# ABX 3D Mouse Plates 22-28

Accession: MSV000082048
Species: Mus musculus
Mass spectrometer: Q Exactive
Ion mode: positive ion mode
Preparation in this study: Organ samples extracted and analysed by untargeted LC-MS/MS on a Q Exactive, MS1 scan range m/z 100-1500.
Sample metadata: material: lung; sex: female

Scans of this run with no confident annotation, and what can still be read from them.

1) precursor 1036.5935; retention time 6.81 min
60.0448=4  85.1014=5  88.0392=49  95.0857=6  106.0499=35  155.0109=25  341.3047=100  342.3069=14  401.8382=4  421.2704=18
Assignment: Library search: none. No confident formula. Fragments with one fitting formula: 106.0499 C3H8NO3+, 95.0857 C7H11+, 88.0392 C3H6NO2+, 85.1014 C6H13+.

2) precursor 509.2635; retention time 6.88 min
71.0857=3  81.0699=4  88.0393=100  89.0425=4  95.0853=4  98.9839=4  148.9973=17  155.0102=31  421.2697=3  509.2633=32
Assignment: Best ion formula, uncertain: C25H43NaO7P+. This ion alone may not settle the call. Some main peaks are unassigned, so the spectrum may be mixed.

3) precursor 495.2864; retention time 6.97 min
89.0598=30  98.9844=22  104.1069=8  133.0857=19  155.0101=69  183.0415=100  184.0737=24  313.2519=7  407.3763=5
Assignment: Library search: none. No confident formula. Fragments with one fitting formula: 133.0857 C6H13O3+, 104.1069 C5H14NO+, 89.0598 C4H9O2+.

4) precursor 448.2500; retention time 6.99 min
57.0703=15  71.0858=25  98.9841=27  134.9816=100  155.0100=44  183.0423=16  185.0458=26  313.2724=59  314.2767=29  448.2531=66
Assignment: Best ion formula, uncertain: C20H41NaO7P+. What was isolated is the M+1 isotope of that ion.

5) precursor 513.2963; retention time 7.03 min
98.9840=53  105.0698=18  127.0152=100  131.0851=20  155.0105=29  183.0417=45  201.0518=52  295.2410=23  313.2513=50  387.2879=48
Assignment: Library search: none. Tentative formulas, best first: C27H46O7P+ (100% of fragment height). The first would be C27H45O7P as [M+H]+. If C27H46O7P+: main product ions: 387.2879 C25H39O3+, 313.2513 C22H33O+, 295.2410 C22H31+, 201.0518 C5H14O6P+, 183.0417 C5H12O5P+, 155.0105 C3H8O5P+, 131.0851 C10H11+, 127.0152 C2H8O4P+, 105.0698 C8H9+, 98.9840 H4O4P+.

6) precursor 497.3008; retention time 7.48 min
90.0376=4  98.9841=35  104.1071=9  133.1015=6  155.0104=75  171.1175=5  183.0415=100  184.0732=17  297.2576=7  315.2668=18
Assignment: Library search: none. No confident formula. Fragments with one fitting formula: 133.1015 C10H13+, 104.1071 C5H14NO+.

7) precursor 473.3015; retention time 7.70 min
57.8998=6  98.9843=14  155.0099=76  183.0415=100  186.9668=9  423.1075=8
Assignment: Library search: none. Tentative formulas, best first: C25H46O6P+ (73% of fragment height). The first would be C25H45O6P as [M+H]+. If C25H46O6P+: peaks explained: 183.0415 C5H12O5P+, 155.0099 C3H8O5P+, 98.9843 H4O4P+.

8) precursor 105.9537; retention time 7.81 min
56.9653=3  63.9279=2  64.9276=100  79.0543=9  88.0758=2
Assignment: Likely inorganic or metal-containing ion.
